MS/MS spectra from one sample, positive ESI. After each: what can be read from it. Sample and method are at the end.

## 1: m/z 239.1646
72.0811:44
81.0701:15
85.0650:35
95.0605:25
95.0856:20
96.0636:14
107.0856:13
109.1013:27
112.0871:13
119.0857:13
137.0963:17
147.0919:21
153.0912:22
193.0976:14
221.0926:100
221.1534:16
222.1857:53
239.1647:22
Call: Ion formula C14H23O3+; adduct and structure open. RT = 8.5 min

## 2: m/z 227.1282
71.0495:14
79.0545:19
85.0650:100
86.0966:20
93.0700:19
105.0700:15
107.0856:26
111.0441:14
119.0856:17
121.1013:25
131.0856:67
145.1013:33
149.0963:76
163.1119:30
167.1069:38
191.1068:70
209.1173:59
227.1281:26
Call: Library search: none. Formula: undetermined. Neutral losses: H2O to 209.1173, 2 H2O to 191.1068, C2H4O2 to 167.1069, CH2O2 + H2O to 163.1119. Fragments with one fitting formula: 163.1119 C11H15O+, 149.0963 C10H13O+, 121.1013 C9H13+, 119.0856 C9H11+, 111.0441 C6H7O2+, 107.0856 C8H11+, 105.0700 C8H9+, 93.0700 C7H9+, 86.0966 C5H12N+, 85.0650 C5H9O+, 79.0545 C6H7+, 71.0495 C4H7O+. Possible markers: 86.0966 (leucine or isoleucine immonium). RT = 8.5 min

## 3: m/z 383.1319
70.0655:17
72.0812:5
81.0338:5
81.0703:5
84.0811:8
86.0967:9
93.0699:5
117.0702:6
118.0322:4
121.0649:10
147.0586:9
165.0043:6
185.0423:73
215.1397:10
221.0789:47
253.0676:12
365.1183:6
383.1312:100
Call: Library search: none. Formula: undetermined. Neutral losses: C6H10O5 to 221.0789. Fragments with one fitting formula: 121.0649 C8H9O+, 117.0702 C9H9+, 93.0699 C7H9+, 86.0967 C5H12N+, 84.0811 C5H10N+, 81.0703 C6H9+, 81.0338 C5H5O+, 72.0812 C4H10N+, 70.0655 C4H8N+. Possible markers: 70.0655 (proline immonium). RT = 8.5 min

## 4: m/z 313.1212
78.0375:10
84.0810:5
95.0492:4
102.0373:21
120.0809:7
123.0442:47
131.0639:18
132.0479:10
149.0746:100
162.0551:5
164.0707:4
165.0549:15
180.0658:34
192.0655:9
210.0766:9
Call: C14H21N2O4S+; most likely C14H20N2O4S as [M+H]+. No structure assigned. RT = 8.5 min.
Peak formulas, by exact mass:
  m/z 210.0766 C10H12NO4+
  m/z 192.0655 C10H10NO3+
  m/z 180.0658 C9H10NO3+
  m/z 165.0549 C9H9O3+
  m/z 162.0551 C9H8NO2+
  m/z 149.0746 C5H13N2OS+
  m/z 132.0479 C5H10NOS+
  m/z 131.0639 C5H11N2S+
  m/z 123.0442 C7H7O2+
  m/z 120.0809 C8H10N+
  m/z 102.0373 C4H8NS+
  m/z 95.0492 C6H7O+
  m/z 84.0810 C5H10N+
  m/z 78.0375 C2H8NS+

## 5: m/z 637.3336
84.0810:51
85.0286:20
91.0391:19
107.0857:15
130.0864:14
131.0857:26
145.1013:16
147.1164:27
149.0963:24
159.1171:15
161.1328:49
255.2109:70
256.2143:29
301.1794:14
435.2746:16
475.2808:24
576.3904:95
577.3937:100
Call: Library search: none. Formula: undetermined. Neutral losses: C6H10O5 to 475.2808. Fragments with one fitting formula: 161.1328 C12H17+, 159.1171 C12H15+, 149.0963 C10H13O+, 147.1164 C11H15+, 145.1013 C11H13+, 131.0857 C10H11+, 130.0864 C6H12NO2+, 107.0857 C8H11+, 91.0391 C3H7O3+, 85.0286 C4H5O2+, 84.0810 C5H10N+. Possible markers: 84.0810 (lysine or pipecolate immonium). RT = 8.5 min

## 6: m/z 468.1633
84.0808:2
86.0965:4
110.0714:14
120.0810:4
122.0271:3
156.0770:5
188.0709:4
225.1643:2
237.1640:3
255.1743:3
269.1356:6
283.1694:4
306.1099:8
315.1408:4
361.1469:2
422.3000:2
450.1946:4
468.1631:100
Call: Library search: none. Formula: undetermined. Neutral losses: C6H10O5 to 306.1099. Fragments with one fitting formula: 156.0770 C6H10N3O2+, 120.0810 C8H10N+, 110.0714 C5H8N3+, 86.0965 C5H12N+, 84.0808 C5H10N+. Possible markers: 120.0810 (phenylalanine immonium), 110.0714 (histidine immonium), 86.0965 (leucine or isoleucine immonium). RT = 8.6 min

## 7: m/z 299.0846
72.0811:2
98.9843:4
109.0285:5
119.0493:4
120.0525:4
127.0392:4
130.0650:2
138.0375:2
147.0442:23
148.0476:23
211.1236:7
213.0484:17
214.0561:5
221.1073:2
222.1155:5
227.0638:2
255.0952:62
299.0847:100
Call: Ion formula probably C16H15N2O2S+. A better scan would help confirm this. RT = 8.6 min.
Peak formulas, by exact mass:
  m/z 299.0847 precursor
  m/z 255.0952 C15H15N2S+ (loss of CO2)
  m/z 213.0484 C12H9N2S+ (loss of C4H6O2)
  m/z 211.1236 C14H15N2+ (loss of C2O2S)
  m/z 147.0442 C9H7O2+
  m/z 119.0493 C8H7O+
  m/z 109.0285 C6H5O2+

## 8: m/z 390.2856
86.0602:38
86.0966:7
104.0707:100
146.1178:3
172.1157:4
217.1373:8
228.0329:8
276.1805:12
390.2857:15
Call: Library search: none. Ranked ion formulas (unconfirmed): C20H40NO6+ 0.78. Under C20H40NO6+: main product ions: 276.1805 C13H26NO5+, 104.0707 C4H10NO2+, 86.0966 C5H12N+, 86.0602 C4H8NO+. RT = 8.6 min

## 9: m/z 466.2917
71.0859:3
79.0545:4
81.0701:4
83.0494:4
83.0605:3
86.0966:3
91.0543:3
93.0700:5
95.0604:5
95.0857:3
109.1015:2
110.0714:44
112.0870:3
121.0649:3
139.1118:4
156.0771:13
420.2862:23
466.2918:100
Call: Ion formula probably C24H40N3O6+. RT = 8.7 min.
Peak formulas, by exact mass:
  m/z 466.2918 precursor
  m/z 420.2862 C23H38N3O4+ (loss of CH2O2)
  m/z 156.0771 C6H10N3O2+
  m/z 139.1118 C9H15O+
  m/z 121.0649 C8H9O+
  m/z 112.0870 C5H10N3+
  m/z 110.0714 C5H8N3+
  m/z 109.1015 C8H13+
  m/z 95.0857 C7H11+
  m/z 95.0604 C5H7N2+
  m/z 93.0700 C7H9+
  m/z 91.0543 C7H7+
  m/z 86.0966 C5H12N+
  m/z 83.0605 C4H7N2+
  m/z 83.0494 C5H7O+
  m/z 81.0701 C6H9+
  m/z 79.0545 C6H7+
  m/z 71.0859 C5H11+

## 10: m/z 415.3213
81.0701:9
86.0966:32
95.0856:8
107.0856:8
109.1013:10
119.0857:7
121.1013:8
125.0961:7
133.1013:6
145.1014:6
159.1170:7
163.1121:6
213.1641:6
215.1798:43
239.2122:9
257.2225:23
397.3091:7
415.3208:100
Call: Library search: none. Formula: undetermined. Fragments with one fitting formula: 163.1121 C11H15O+, 159.1170 C12H15+, 145.1014 C11H13+, 133.1013 C10H13+, 121.1013 C9H13+, 119.0857 C9H11+, 109.1013 C8H13+, 107.0856 C8H11+, 95.0856 C7H11+, 86.0966 C5H12N+, 81.0701 C6H9+. Possible markers: 86.0966 (leucine or isoleucine immonium). RT = 8.7 min

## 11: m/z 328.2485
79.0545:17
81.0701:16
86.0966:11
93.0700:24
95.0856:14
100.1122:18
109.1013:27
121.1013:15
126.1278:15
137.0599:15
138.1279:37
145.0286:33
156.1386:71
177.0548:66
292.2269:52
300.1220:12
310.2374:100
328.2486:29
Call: C18H34NO4+; most likely C18H33NO4 as [M+H]+. No structure assigned. RT = 8.7 min.
Peak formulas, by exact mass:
  m/z 328.2486 precursor
  m/z 310.2374 C18H32NO3+ (loss of H2O)
  m/z 292.2269 C18H30NO2+ (loss of 2 H2O)
  m/z 156.1386 C9H18NO+
  m/z 138.1279 C9H16N+
  m/z 137.0599 C8H9O2+
  m/z 126.1278 C8H16N+
  m/z 121.1013 C9H13+
  m/z 109.1013 C8H13+
  m/z 100.1122 C6H14N+
  m/z 95.0856 C7H11+
  m/z 93.0700 C7H9+
  m/z 86.0966 C5H12N+
  m/z 81.0701 C6H9+
  m/z 79.0545 C6H7+

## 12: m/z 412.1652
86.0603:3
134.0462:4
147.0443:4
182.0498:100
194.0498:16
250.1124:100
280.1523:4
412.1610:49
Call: C17H26N5O5S+; most likely C17H25N5O5S as [M+H]+. No structure assigned. RT = 8.8 min.
Possible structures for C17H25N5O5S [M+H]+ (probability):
  CSc1nc(NCC=C(C)C)c2ncn(C3OC(CO)C(O)C(O)C3O)c2n1 (in silico), p=0.21
  something else, p=0.79
Peak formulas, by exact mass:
  m/z 412.1610 precursor
  m/z 250.1124 C11H16N5S+
  m/z 194.0498 C7H8N5S+
  m/z 182.0498 C6H8N5S+
  m/z 147.0443 C9H7O2+

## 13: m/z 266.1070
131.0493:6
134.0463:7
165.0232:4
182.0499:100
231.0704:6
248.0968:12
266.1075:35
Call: [M+H]+ of C11H15N5OS, probably CSc1nc(NCC=C(C)CO)c2[nH]cnc2n1. RT = 8.8 min.
Possible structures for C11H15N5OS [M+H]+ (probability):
  CSc1nc(NCC=C(C)CO)c2[nH]cnc2n1, p=0.80
  something else, p=0.20
Peak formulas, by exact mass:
  m/z 266.1075 precursor
  m/z 248.0968 C11H14N5S+ (loss of H2O)
  m/z 231.0704 C11H11N4S+ (loss of H2O + NH3)
  m/z 182.0499 C6H8N5S+ from *Nc1nc(SC)nc2nc[nH]c12
  m/z 134.0463 C5H4N5+

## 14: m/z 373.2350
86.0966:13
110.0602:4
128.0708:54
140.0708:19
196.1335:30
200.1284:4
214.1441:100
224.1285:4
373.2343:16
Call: Ion formula probably C18H33N2O6+. RT = 8.8 min.
Peak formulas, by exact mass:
  m/z 373.2343 precursor
  m/z 214.1441 C11H20NO3+
  m/z 200.1284 C10H18NO3+
  m/z 196.1335 C11H18NO2+
  m/z 140.0708 C7H10NO2+
  m/z 128.0708 C6H10NO2+
  m/z 86.0966 C5H12N+

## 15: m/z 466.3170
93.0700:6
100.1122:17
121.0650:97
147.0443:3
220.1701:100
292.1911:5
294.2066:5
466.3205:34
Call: Ion formula C26H44NO6+; adduct and structure open. A better scan would help confirm this. RT = 8.8 min.
Peak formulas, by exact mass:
  m/z 466.3205 precursor
  m/z 294.2066 C17H28NO3+
  m/z 292.1911 C17H26NO3+
  m/z 220.1701 C14H22NO+
  m/z 121.0650 C8H9O+
  m/z 100.1122 C6H14N+
  m/z 93.0700 C7H9+

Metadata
Species: Solanum lycopersicum
Mass spectrometer: Q Exactive
Method: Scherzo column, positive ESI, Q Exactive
Extract: methanol-water (1:1)
Material: Endocarp
Dataset: Tomato Endophyte Positive Mode
